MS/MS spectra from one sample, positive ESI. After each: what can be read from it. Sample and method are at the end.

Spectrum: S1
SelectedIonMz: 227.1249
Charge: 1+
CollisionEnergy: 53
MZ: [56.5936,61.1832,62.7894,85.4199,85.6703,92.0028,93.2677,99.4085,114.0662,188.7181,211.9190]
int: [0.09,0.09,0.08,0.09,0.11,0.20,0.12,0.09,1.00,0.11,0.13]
ann: [null,null,null,null,null,null,null,null,"C4H8N3O+",null,null]
Result: Ion formula C8H15N6O2+; adduct and structure open. This scan alone may not settle the call. Retention time: 0.3 min.

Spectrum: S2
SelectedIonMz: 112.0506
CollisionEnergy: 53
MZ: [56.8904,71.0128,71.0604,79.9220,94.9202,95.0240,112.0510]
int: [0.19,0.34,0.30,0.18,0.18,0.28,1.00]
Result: Ion formula C4H6N3O+; adduct and structure open. This ion alone may not settle the call. Retention time: 0.7 min.

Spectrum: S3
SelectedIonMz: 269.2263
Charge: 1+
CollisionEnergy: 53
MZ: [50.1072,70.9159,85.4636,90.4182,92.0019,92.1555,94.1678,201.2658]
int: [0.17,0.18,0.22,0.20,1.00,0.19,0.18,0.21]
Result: Tentative composition C20H29+. This scan alone may not settle the call. Some main peaks are unassigned, so the spectrum may be mixed. Retention time: 0.9 min.

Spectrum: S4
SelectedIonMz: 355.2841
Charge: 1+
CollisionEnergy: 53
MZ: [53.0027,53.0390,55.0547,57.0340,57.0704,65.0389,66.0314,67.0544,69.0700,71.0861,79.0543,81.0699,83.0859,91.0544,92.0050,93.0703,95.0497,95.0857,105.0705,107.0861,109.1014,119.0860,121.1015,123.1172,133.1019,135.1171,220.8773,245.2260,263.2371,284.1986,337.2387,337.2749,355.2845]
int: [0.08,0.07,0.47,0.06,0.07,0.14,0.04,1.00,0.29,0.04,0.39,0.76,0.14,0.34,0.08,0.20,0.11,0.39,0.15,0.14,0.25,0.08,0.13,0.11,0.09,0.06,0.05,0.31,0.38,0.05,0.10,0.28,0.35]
ann: ["C3HO+","C4H5+","C4H7+","C3H5O+","C4H9+","C5H5+",null,"C5H7+","C5H9+","C5H11+","C6H7+","C6H9+","C6H11+","C7H7+",null,"C7H9+","C6H7O+","C7H11+","C8H9+","C8H11+","C8H13+","C9H11+","C9H13+","C9H15+","C10H13+","C10H15+",null,"C18H29+","C18H31O+ (loss of C3H8O3)",null,null,"C21H37O3+ (loss of H2O)","C21H39O4+ (precursor)"]
Result: Likely formula C21H38O4 ([M+H]+, ion C21H39O4+). Retention time: 0.9 min.

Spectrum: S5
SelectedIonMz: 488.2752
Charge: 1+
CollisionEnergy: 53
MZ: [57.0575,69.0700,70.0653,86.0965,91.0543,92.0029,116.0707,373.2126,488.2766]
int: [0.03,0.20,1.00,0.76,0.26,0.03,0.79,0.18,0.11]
ann: [null,"C5H9+","C4H8N+","C5H12N+","C7H7+",null,"C5H10NO2+","C21H29N2O4+","C26H38N3O6+ (precursor)"]
Result: Likely formula C26H37N3O6 ([M+H]+, ion C26H38N3O6+). Retention time: 1.2 min.
Structure candidates for C26H37N3O6 [M+H]+, most likely first: CCC(C)C(NC(=O)C(=O)Cc1ccccc1)C(=O)NC(C(=O)N1CCCC1C(=O)O)C(C)CC (in silico) 0.09 | CCC(C)C(NC(=O)C(CC(C)C)NC(=O)C(=O)Cc1ccccc1)C(=O)N1CCCC1C(=O)O (in silico) 0.03 | other 0.88

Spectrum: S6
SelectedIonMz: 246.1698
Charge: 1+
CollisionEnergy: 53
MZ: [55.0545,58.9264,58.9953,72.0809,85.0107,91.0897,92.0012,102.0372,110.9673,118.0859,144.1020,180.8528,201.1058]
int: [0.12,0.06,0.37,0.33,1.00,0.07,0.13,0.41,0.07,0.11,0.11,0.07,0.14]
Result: Tentative composition C12H24NO4+. This ion alone may not settle the call. Some main peaks are unassigned, so the spectrum may be mixed. Retention time: 1.4 min.

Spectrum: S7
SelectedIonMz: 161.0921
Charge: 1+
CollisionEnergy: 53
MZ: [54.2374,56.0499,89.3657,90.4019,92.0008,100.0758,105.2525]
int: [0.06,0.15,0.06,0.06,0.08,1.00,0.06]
ann: [null,"C3H6N+",null,null,null,"C5H10NO+ (loss of CH3NO2)",null]
Result: Ion formula C6H13N2O3+; adduct and structure open. Retention time: 2.5 min.

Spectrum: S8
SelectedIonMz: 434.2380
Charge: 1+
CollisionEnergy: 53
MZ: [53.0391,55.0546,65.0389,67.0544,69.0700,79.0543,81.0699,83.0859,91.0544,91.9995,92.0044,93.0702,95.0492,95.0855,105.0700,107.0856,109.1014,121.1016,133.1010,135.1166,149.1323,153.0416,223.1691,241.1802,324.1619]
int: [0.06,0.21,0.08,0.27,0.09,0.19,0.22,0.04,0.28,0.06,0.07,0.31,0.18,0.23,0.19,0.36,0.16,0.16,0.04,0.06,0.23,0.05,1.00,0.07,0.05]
ann: ["C4H5+","C4H7+","C5H5+","C5H7+","C5H9+","C6H7+","C6H9+","C6H11+","C7H7+",null,null,"C7H9+","C6H7O+","C7H11+","C8H9+","C8H11+","C8H13+","C9H13+","C10H13+","C10H15+","C11H17+",null,"C14H23O2+","C14H25O3+",null]
Result: Likely formula C20H32O9 ([M+NH4]+, ion C20H36NO9+). Retention time: 2.5 min.

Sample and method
Species: Mus musculus
Instrument: Thermo Q Exactive Orbitrap
Study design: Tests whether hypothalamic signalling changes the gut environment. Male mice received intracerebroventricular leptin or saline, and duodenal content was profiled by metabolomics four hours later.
This injection: dose: 3 µg per mouse; treatment: intracerebroventricular leptin; material: duodenum intestinal content; time: 4 h after injection; sample source: Intestinal content
Dataset: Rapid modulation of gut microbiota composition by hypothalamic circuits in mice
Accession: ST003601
